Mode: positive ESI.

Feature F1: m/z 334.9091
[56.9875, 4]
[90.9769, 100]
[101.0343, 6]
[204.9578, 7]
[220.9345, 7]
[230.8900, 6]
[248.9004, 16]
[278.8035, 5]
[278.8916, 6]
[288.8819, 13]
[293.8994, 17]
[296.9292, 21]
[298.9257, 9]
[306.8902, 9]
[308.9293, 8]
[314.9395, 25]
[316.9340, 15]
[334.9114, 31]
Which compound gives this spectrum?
Reads as inorganic or metal-containing ion. Elutes at 0.7 min.

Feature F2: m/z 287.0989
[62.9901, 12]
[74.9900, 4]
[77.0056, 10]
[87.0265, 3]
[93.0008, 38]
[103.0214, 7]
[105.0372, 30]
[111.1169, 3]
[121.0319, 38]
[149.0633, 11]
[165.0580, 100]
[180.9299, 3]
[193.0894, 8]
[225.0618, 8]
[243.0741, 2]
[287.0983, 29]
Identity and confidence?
Tentative formulas, best first: C10H23O5S2+ (score 0.70, explains 92%). If right, neutral C10H22O5S2, [M+H]+. Assuming C10H23O5S2+: fragments: 225.0618 C8H17O3S2+, 193.0894 C8H17O3S+, 165.0580 C6H13O3S+, 149.0633 C6H13O2S+, 121.0319 C4H9O2S+, 105.0372 C4H9OS+, 103.0214 C4H7OS+, 93.0008 C2H5O2S+, 77.0056 C2H5OS+, 62.9901 CH3OS+. Elutes at 0.9 min.

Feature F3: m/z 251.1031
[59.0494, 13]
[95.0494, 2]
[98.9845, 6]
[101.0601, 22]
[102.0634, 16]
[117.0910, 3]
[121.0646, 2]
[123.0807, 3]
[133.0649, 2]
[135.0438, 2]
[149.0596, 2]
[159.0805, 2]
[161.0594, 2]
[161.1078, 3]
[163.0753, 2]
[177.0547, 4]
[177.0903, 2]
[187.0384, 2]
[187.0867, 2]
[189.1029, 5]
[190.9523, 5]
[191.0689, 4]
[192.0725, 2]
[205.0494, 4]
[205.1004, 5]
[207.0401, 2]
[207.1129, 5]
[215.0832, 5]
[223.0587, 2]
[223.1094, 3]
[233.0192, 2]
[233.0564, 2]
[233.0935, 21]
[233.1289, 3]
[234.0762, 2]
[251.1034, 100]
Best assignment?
Ion C12H15N2O4+, likely [M+H]+ of C12H14N2O4; structure open. Elutes at 2.4 min.
Fragment ions: 251.1034: precursor; 234.0762: C12H12NO4+; 233.0935: C12H13N2O3+; 207.1129: C11H15N2O2+; 207.0401: C9H7N2O4+; 205.0494: C11H9O4+; 189.1029: C11H13N2O+; 187.0867: C11H11N2O+; 187.0384: C11H7O3+; 177.0903: C11H13O2+; 177.0547: C10H9O3+; 163.0753: C10H11O2+; 161.1078: C10H13N2+; 161.0594: C10H9O2+; 159.0805: C11H11O+; 149.0596: C9H9O2+; 135.0438: C8H7O2+; 133.0649: C9H9O+; 123.0807: C8H11O+; 121.0646: C8H9O+; 101.0601: C5H9O2+; 95.0494: C6H7O+; 59.0494: C3H7O+

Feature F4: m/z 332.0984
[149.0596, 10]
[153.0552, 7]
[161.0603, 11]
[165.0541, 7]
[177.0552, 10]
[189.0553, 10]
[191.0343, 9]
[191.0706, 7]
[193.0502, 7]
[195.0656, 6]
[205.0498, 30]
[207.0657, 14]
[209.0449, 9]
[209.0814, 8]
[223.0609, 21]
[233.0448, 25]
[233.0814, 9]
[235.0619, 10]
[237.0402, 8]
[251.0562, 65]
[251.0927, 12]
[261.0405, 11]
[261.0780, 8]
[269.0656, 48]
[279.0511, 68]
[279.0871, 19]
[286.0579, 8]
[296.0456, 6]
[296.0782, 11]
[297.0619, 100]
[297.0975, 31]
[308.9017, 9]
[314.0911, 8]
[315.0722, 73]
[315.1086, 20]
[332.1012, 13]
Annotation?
Ion C13H18NO9+, likely [M+NH4]+ of C13H14O9; structure open. Elutes at 2.0 min.
Fragment ions: 332.1012: precursor; 315.0722: C13H15O9+; 297.0619: C13H13O8+; 296.0782: C13H14NO7+; 279.0511: C13H11O7+; 269.0656: C12H13O7+; 261.0405: C13H9O6+; 251.0562: C12H11O6+; 237.0402: C11H9O6+; 233.0448: C12H9O5+; 223.0609: C11H11O5+; 209.0814: C11H13O4+; 209.0449: C10H9O5+; 207.0657: C11H11O4+; 205.0498: C11H9O4+; 195.0656: C10H11O4+; 193.0502: C10H9O4+; 191.0706: C11H11O3+; 191.0343: C10H7O4+; 189.0553: C11H9O3+; 177.0552: C10H9O3+; 165.0541: C9H9O3+; 161.0603: C10H9O2+; 153.0552: C8H9O3+; 149.0596: C9H9O2+

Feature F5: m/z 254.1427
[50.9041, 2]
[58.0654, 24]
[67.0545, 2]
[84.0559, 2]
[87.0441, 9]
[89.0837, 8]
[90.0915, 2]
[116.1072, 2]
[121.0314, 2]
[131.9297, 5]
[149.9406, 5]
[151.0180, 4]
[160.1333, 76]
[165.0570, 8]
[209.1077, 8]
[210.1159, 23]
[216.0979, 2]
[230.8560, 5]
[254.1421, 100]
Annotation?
Tentative formulas, best first: C10H24NO4S+ (score 0.41, explains 68%). Small ions: 58.0654 C3H8N+. Elutes at 0.9 min.

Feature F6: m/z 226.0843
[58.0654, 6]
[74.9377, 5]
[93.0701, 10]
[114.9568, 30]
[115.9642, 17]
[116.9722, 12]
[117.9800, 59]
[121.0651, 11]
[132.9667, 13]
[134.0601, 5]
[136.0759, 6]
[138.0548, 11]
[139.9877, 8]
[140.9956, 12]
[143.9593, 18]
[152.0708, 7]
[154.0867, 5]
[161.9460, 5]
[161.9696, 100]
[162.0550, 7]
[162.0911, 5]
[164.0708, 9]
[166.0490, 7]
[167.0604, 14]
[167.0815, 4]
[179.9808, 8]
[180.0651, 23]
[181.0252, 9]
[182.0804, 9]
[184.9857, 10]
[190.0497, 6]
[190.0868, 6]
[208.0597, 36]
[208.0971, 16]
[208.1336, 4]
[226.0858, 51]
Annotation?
Reads as metal adduct ion. Elutes at 1.4 min.

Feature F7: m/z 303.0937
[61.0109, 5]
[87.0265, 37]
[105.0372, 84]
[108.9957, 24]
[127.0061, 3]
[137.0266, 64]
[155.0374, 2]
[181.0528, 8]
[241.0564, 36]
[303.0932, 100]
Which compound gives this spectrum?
Tentative formulas, best first: C12H20N2O3PS+ (score 0.25, explains 100%). Elutes at 1.0 min.

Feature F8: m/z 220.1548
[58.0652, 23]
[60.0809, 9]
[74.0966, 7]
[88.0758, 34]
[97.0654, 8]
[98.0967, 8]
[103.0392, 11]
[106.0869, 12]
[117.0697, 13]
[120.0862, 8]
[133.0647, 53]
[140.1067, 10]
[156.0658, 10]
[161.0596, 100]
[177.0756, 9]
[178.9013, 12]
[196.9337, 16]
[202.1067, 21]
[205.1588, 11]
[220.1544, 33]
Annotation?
Tentative composition C10H22NO4+. Elutes at 1.5 min.

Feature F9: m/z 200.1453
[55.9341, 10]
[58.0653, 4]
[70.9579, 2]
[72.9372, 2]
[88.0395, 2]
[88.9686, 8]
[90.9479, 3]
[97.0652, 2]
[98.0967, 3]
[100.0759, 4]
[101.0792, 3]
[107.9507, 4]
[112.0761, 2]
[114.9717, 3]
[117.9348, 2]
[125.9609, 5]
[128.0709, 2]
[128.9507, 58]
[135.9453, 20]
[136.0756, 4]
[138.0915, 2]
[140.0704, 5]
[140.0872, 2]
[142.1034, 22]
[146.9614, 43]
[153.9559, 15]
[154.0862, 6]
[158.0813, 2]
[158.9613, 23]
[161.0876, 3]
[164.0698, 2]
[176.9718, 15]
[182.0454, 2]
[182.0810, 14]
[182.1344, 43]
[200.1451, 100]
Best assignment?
Neutral losses: H2O to 182.1344. Small ions: 98.0967 C6H12N+, 58.0653 C3H8N+. Elutes at 2.4 min.

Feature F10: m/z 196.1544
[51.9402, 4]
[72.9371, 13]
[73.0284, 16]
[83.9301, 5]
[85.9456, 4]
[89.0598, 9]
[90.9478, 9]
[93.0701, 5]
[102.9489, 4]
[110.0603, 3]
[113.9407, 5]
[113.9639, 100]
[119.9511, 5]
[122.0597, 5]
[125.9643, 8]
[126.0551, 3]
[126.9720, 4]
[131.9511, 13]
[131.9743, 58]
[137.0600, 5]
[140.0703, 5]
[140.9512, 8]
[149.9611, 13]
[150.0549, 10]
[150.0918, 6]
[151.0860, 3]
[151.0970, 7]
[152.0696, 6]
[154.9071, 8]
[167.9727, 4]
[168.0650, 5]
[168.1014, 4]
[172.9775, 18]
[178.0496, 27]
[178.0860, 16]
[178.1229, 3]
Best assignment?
Composition C8H22NO4+; not identified further. This ion alone may not settle the call. Some main peaks are unassigned, so the spectrum may be mixed. Elutes at 1.5 min.

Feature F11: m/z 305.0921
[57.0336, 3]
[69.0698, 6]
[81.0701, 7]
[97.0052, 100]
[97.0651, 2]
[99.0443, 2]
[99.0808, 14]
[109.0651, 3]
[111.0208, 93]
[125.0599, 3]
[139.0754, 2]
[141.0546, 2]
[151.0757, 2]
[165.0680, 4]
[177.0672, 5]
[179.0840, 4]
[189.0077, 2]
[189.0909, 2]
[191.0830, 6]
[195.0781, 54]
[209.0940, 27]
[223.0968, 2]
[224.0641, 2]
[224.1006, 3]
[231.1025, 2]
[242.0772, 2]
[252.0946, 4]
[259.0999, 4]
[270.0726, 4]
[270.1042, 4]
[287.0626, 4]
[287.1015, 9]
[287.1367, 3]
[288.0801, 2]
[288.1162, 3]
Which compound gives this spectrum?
Tentative composition C9H23O7P2+. Elutes at 2.8 min.
Fragment ions: 209.0940: C8H18O4P+; 195.0781: C7H16O4P+; 191.0830: C8H16O3P+; 177.0672: C7H14O3P+; 111.0208: C2H8O3P+; 99.0808: C6H11O+; 97.0052: CH6O3P+; 81.0701: C6H9+; 69.0698: C5H9+

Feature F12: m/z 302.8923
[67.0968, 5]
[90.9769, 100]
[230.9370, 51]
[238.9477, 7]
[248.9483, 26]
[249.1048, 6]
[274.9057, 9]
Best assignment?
Reads as inorganic or metal-containing ion. Elutes at 0.7 min.

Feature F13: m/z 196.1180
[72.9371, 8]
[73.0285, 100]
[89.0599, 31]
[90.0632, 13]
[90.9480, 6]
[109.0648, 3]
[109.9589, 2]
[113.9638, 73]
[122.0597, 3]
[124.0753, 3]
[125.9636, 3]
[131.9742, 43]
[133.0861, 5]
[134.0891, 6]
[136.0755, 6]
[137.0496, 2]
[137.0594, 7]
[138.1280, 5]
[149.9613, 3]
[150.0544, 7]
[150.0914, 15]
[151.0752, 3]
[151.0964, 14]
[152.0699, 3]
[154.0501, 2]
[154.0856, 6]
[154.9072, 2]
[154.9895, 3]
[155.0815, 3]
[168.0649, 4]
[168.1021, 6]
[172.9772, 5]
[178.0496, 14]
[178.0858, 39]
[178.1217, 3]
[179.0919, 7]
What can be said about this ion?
Ion C7H18NO5+, likely [M+NH4]+ of C7H14O5; structure open. Elutes at 2.6 min.

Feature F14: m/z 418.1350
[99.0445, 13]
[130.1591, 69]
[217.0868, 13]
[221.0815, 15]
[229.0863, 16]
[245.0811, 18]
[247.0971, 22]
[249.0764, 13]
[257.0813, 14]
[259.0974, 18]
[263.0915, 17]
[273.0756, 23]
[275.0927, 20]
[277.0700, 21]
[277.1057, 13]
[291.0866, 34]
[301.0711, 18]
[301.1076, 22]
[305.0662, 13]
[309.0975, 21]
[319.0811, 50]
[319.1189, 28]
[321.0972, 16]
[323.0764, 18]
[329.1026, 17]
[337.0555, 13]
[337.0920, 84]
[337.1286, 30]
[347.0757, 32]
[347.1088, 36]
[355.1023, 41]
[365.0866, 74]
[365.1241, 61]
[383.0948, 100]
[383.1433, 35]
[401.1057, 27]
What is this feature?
Tentative composition C17H24NO11+. Elutes at 2.9 min.
Fragment ions: 365.0866: C17H17O9+; 355.1023: C16H19O9+; 347.0757: C17H15O8+; 337.0920: C16H17O8+; 337.0555: C15H13O9+; 323.0764: C15H15O8+; 321.0972: C16H17O7+; 319.0811: C16H15O7+; 309.0975: C15H17O7+; 305.0662: C15H13O7+; 301.0711: C16H13O6+; 291.0866: C15H15O6+; 277.0700: C14H13O6+; 275.0927: C15H15O5+; 273.0756: C15H13O5+; 263.0915: C14H15O5+; 259.0974: C15H15O4+; 257.0813: C15H13O4+; 249.0764: C13H13O5+; 247.0971: C14H15O4+; 245.0811: C14H13O4+; 229.0863: C14H13O3+; 221.0815: C12H13O4+; 217.0868: C13H13O3+; 99.0445: C5H7O2+

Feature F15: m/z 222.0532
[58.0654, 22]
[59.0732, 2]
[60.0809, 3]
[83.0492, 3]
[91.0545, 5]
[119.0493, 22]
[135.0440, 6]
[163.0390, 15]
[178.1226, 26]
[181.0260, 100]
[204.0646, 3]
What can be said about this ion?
Tentative composition C9H13KNO3+. This ion alone may not settle the call. Elutes at 1.4 min.
Fragment ions: 181.0260: C7H10KO3+; 135.0440: C8H7O2+; 119.0493: C8H7O+; 91.0545: C7H7+; 58.0654: C3H8N+

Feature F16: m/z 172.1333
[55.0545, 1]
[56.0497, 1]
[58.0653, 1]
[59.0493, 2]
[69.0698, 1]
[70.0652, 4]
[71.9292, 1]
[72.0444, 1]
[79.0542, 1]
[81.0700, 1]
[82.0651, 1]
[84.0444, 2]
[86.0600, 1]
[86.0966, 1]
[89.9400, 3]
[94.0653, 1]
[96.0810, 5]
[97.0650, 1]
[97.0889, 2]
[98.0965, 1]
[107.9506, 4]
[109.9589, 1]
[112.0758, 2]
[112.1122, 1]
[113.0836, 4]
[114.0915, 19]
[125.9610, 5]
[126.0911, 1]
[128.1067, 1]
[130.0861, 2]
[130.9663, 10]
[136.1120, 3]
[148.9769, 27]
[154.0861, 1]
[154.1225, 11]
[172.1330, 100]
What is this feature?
Composition C9H18NO2+; not identified further. Elutes at 1.1 min.

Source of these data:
Species named by the depositors: Cyanobacteria
MS platform: Q Exactive
Study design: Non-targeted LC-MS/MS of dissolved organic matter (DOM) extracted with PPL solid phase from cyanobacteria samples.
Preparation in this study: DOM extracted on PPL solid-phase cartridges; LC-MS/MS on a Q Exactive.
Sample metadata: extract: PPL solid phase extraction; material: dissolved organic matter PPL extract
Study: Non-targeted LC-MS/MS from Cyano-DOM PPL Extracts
